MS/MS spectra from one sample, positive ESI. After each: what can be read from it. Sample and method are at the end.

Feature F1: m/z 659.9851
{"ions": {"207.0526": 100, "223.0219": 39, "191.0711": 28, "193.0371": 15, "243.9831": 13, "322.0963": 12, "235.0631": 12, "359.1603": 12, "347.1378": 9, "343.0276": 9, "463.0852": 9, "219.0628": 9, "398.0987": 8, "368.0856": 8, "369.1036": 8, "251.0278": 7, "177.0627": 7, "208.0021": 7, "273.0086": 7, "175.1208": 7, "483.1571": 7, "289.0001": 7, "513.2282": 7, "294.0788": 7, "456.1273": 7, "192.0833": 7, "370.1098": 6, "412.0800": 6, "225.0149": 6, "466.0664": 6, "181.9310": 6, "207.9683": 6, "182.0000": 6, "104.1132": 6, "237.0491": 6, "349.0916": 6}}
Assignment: Reads as inorganic or metal-containing ion. This scan alone may not settle the call. RT = 14 s

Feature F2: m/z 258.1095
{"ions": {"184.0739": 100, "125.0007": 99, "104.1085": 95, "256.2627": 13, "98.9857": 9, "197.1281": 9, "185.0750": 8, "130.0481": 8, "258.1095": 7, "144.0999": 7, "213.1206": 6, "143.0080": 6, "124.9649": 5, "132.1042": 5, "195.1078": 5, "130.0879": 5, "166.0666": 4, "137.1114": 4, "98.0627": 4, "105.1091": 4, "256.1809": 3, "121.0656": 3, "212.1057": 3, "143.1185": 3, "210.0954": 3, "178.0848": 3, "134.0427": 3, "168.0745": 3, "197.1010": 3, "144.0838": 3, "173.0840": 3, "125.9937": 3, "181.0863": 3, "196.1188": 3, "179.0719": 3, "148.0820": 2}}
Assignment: Composition C8H21NO6P+; not identified further. This scan alone may not settle the call. RT = 18 s.
Peak formulas, by exact mass: 125.0007 C2H6O4P+; 130.0481 C5H8NO3+; 184.0739 C5H15NO4P+ (C3H6O2 lost); 258.1095 C8H21NO6P+ (precursor)

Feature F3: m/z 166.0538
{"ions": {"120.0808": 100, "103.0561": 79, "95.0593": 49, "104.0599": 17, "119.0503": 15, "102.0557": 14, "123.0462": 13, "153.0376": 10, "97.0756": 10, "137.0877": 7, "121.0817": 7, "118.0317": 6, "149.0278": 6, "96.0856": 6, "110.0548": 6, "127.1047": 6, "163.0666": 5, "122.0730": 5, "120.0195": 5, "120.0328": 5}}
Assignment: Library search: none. No formula scored well. Low-mass fragments fit 102.0557 C4H8NO2+. RT = 18 s

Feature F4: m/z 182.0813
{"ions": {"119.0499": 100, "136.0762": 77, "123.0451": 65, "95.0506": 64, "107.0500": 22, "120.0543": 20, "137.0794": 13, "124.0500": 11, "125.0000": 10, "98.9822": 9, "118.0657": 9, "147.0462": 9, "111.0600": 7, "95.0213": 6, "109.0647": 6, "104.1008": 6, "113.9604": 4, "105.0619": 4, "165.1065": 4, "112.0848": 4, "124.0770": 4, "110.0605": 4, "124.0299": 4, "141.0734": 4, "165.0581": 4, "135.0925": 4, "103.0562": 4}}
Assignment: Likely formula C9H11NO3 ([M+H]+, ion C9H12NO3+). This scan alone may not settle the call. RT = 19 s.
Structure candidates for C9H11NO3 [M+H]+, most likely first: Tyrosine, NC(Cc1ccc(O)cc1)C(=O)O: 21%; o-Tyrosine, NC(Cc1ccccc1O)C(=O)O: 5%; 3-Hydroxyphenylalanine, NC(Cc1cccc(O)c1)C(=O)O: 5%; not listed: 69%
Peak formulas, by exact mass: 107.0500 C7H7O+ (C2H5NO2 lost); 109.0647 C7H9O+ (C2H3NO2 lost); 118.0657 C8H8N+ (CH2O2 + H2O lost); 119.0499 C8H7O+ (CH5NO2 lost); 123.0451 C7H7O2+ (C2H5NO lost); 124.0770 C7H10NO+ (C2H2O2 lost); 136.0762 C8H10NO+ (CH2O2 lost)

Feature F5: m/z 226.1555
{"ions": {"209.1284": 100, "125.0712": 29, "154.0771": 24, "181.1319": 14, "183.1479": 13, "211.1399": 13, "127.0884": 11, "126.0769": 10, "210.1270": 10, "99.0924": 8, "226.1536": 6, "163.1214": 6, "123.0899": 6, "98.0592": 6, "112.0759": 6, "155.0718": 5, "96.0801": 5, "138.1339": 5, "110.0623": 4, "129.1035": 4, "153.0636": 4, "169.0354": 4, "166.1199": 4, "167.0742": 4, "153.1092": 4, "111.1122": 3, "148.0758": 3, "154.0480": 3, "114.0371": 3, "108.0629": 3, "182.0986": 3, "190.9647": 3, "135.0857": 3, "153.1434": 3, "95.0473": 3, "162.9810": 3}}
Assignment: Likely formula C11H19N3O2 ([M+H]+, ion C11H20N3O2+). Class: Carboxylic acids and derivatives. RT = 24 s.
Structure candidates for C11H19N3O2 [M+H]+, most likely first: NCCCCC1NC(=O)C2CCCN2C1=O: 39%; not listed: 61%
Peak formulas, by exact mass: 96.0801 C6H10N+; 98.0592 C5H8NO+; 99.0924 C5H11N2+; 112.0759 C6H10NO+; 123.0899 C7H11N2+; 125.0712 C6H9N2O+; 129.1035 C6H13N2O+ (C5H7NO lost); 163.1214 C10H15N2+ (CH5NO2 lost); 181.1319 C10H17N2O+ (CH3NO lost); 183.1479 C10H19N2O+ (HNCO lost); 209.1284 C11H17N2O2+ (NH3 lost); 226.1536 C11H20N3O2+ (precursor)

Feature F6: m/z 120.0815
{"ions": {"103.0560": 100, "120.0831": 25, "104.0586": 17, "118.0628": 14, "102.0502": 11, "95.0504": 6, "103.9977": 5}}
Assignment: Ion formula probably C8H10N+. This scan alone may not settle the call. RT = 27 s

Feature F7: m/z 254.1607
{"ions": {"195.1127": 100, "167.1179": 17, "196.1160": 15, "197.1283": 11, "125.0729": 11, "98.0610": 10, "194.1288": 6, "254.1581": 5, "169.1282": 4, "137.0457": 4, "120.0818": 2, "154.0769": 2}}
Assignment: Tentatively Verpacamide A, NC(N)=NCCCC1NC(=O)C2CCCN2C1=O or a related isomer (C11H19N5O2, [M+H]+). Class: Carboxylic acids and derivatives. RT = 27 s.
Structure candidates for C11H19N5O2 [M+H]+, most likely first: Verpacamide A, NC(N)=NCCCC1NC(=O)C2CCCN2C1=O: 67%; not listed: 33%
Peak formulas, by exact mass: 98.0610 C5H8NO+; 167.1179 C9H15N2O+ (C2H5N3O lost); 194.1288 C10H16N3O+ (CH4N2O lost); 195.1127 C10H15N2O2+ (CH5N3 lost); 197.1283 C10H17N2O2+ (CH3N3 lost); 254.1581 C11H20N5O2+ (precursor)

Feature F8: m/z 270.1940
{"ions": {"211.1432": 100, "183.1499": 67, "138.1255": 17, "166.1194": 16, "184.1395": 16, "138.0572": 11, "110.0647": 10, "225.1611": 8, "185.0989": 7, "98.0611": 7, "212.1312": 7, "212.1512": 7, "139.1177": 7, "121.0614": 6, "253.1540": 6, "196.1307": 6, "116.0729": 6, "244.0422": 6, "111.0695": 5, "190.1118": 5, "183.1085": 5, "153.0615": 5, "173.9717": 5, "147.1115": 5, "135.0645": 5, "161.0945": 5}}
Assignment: Tentatively cyclo(L-Leu-Arg), CC(C)CC1NC(=O)C(CCCNC(=N)N)NC1=O or a related isomer (C12H23N5O2, [M+H]+). Class: Carboxylic acids and derivatives. This scan alone may not settle the call. RT = 49 s.
Structure candidates for C12H23N5O2 [M+H]+, most likely first: cyclo(L-Leu-Arg), CC(C)CC1NC(=O)C(CCCNC(=N)N)NC1=O: 35%; CCC(C)C1NC(=O)C(CCCNC(=N)N)NC1=O (in silico): 5%; not listed: 60%
Peak formulas, by exact mass: 98.0611 C5H8NO+; 147.1115 C6H15N2O2+; 183.1499 C10H19N2O+ (C2H5N3O lost); 211.1432 C11H19N2O2+ (CH5N3 lost); 212.1512 C9H18N5O+ (C3H6O lost)

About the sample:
Source given for the study: animalia
MS platform: maXis
Preparation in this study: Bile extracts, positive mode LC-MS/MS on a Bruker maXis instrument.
Material: bile
Method: positive mode LC-MS/MS, maXis
Project: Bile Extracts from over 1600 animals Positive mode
